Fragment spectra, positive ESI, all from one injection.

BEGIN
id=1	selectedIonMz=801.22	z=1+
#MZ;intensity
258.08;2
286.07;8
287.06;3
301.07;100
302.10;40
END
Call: Ion formula probably C38H41O19+. The call may need more than this one scan. Estimated probability 0.71. It comes off at 59.2 min. Collision energy 35.

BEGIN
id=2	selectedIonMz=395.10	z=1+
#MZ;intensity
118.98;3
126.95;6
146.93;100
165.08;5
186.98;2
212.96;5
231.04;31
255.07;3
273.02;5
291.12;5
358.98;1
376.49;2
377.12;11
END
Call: Composition C18H19O10+; not identified further. This scan alone may not settle the call. It comes off at 59.8 min. Collision energy 35.

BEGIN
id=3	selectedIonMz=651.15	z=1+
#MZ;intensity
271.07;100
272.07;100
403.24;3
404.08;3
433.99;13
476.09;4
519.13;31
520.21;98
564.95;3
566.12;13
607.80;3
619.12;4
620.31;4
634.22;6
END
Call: Composition C29H31O17+; not identified further. This scan alone may not settle the call. It comes off at 59.4 min. Collision energy 35.

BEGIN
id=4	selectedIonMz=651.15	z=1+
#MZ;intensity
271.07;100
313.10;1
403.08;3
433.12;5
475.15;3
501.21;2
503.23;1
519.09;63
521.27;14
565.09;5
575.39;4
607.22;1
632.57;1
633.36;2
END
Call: Composition C29H31O17+; not identified further. This scan alone may not settle the call. Estimated probability 0.98. It comes off at 59.8 min. Collision energy 35.

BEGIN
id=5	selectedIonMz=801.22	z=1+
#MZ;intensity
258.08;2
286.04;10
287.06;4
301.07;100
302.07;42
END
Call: Ion formula probably C38H41O19+. The call may need more than this one scan. It comes off at 59.2 min. Collision energy 35.

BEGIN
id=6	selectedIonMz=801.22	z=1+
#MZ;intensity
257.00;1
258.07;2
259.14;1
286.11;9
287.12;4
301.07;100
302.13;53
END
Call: Ion formula probably C38H41O19+. The call may need more than this one scan. Estimated probability 0.66. It comes off at 59.2 min. Collision energy 35.

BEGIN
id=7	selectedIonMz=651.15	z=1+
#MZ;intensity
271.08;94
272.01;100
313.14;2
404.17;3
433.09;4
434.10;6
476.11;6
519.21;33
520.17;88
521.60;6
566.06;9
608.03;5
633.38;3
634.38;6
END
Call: Composition C29H31O17+; not identified further. This scan alone may not settle the call. It comes off at 59.9 min. Collision energy 35.

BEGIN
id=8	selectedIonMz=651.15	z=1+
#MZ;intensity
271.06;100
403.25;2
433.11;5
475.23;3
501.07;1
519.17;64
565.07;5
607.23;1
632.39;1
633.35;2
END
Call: Composition C29H31O17+; not identified further. This scan alone may not settle the call. Estimated probability 0.98. It comes off at 59.1 min. Collision energy 35.

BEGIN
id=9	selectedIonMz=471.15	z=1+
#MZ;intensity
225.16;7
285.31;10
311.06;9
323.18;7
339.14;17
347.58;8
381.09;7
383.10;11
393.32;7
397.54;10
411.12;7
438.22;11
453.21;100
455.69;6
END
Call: Ion formula probably C21H27O12+. The call may need more than this one scan. It comes off at 59.1 min. Collision energy 35.

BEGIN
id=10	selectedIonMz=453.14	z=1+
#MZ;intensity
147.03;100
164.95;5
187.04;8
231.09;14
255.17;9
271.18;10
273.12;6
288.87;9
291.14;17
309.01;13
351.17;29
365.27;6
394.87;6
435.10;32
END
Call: Ion formula probably C21H25O11+. The call may need more than this one scan. It comes off at 59.0 min. Collision energy 35.

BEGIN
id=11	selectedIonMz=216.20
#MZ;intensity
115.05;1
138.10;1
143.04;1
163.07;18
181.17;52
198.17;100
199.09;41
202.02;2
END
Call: Ion formula probably C12H26NO2+. The call may need more than this one scan. It comes off at 60.1 min. Collision energy 35.

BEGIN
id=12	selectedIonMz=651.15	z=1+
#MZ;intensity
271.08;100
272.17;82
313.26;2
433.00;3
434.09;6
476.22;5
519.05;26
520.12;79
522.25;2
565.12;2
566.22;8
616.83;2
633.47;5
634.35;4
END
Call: Composition C29H31O17+; not identified further. This scan alone may not settle the call. It comes off at 60.0 min. Collision energy 35.

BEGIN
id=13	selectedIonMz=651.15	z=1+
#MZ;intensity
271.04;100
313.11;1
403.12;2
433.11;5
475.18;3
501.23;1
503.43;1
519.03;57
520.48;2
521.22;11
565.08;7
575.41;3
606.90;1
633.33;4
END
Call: Composition C29H31O17+; not identified further. This scan alone may not settle the call. It comes off at 59.7 min. Collision energy 35.

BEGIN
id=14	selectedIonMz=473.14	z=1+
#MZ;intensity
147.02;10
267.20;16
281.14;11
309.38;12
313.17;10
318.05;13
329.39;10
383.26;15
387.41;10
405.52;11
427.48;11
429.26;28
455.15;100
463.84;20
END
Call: Ion formula probably C24H25O10+. The call may need more than this one scan. It comes off at 58.6 min. Collision energy 35.

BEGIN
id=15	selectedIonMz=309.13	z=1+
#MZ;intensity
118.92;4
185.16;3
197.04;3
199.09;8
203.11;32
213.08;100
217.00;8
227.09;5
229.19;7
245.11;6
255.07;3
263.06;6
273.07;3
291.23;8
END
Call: Ion formula probably C16H21O6+. The call may need more than this one scan. It comes off at 59.9 min. Collision energy 35.

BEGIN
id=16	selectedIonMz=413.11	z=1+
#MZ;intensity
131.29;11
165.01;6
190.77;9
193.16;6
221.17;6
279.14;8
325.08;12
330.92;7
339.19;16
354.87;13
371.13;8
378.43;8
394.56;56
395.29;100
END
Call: Composition C18H21O11+; not identified further. This ion alone may not settle the call. It comes off at 59.7 min. Collision energy 35.

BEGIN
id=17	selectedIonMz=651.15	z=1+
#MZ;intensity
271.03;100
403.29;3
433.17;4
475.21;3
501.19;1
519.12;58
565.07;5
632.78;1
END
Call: Composition C29H31O17+; not identified further. This scan alone may not settle the call. Estimated probability 0.98. It comes off at 59.2 min. Collision energy 35.

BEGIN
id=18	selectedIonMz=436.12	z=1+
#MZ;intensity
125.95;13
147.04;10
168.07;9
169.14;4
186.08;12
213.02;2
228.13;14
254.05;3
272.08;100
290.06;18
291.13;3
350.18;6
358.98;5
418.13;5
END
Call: Ion formula probably C20H22NO10+. This ion alone may not settle the call. It comes off at 59.8 min. Collision energy 35.

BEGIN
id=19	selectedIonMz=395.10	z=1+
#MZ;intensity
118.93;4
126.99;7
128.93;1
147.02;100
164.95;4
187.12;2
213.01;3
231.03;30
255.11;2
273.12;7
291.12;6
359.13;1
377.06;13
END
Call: Composition C18H19O10+; not identified further. This scan alone may not settle the call. It comes off at 59.7 min. Collision energy 35.

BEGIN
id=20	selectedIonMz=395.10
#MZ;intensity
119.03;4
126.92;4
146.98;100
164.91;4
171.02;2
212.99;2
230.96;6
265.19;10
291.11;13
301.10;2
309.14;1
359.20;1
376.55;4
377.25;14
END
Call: Composition C18H19O10+; not identified further. This scan alone may not settle the call. It comes off at 59.2 min. Collision energy 35.

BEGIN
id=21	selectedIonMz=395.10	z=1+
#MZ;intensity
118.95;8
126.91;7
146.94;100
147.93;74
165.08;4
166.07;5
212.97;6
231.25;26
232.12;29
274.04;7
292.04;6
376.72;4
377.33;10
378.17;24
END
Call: Composition C18H19O10+; not identified further. This scan alone may not settle the call. It comes off at 59.8 min. Collision energy 35.

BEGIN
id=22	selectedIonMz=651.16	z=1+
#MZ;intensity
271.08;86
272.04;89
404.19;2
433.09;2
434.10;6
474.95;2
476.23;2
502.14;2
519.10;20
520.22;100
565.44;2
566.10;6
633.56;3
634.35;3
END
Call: Ion formula probably C29H31O17+. The call may need more than this one scan. It comes off at 58.7 min. Collision energy 35.

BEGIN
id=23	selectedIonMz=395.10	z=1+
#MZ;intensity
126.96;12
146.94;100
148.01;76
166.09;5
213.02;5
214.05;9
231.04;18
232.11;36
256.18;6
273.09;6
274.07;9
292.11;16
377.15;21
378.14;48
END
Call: Composition C18H19O10+; not identified further. This scan alone may not settle the call. It comes off at 59.8 min. Collision energy 35.

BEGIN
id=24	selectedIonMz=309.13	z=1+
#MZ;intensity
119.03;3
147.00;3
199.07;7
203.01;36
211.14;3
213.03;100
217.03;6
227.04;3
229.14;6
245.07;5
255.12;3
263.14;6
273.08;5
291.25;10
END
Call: Ion formula probably C16H21O6+. The call may need more than this one scan. It comes off at 59.8 min. Collision energy 35.

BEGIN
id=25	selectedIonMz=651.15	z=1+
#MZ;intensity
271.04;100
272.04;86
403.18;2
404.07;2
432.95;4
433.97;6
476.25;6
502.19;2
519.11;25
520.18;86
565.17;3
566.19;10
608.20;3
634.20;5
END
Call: Composition C29H31O17+; not identified further. This scan alone may not settle the call. It comes off at 59.3 min. Collision energy 35.

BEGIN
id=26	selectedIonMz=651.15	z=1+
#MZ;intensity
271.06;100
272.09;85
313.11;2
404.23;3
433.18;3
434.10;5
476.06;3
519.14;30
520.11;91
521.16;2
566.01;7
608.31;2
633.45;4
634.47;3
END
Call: Composition C29H31O17+; not identified further. This scan alone may not settle the call. It comes off at 60.0 min. Collision energy 35.

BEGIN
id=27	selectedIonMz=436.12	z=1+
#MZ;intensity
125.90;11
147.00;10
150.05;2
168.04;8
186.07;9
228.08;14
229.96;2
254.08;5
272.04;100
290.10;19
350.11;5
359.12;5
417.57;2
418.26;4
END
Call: Ion formula probably C20H22NO10+. This ion alone may not settle the call. Estimated probability 0.85. It comes off at 59.7 min. Collision energy 35.

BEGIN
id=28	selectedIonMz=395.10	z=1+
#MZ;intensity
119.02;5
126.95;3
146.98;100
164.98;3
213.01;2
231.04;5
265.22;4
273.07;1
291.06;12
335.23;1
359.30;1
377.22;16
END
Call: Composition C18H19O10+; not identified further. This scan alone may not settle the call. It comes off at 59.1 min. Collision energy 35.

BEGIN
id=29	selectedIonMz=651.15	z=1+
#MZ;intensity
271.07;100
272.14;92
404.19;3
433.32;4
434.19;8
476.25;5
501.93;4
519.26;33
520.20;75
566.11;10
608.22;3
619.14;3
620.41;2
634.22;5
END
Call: Composition C29H31O17+; not identified further. This scan alone may not settle the call. It comes off at 59.4 min. Collision energy 35.

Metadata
Listed for the study as a whole: Petroselinum crispum, blank sample
MS platform: LTQ-FT (Thermo Fisher Scientific)
This injection: cultivar: Paramount; organism: Petroselinum crispum; tissue: shoot; treatment: greenhouse grown, 15N labeled
Data set: LC-MS analysis of parsley
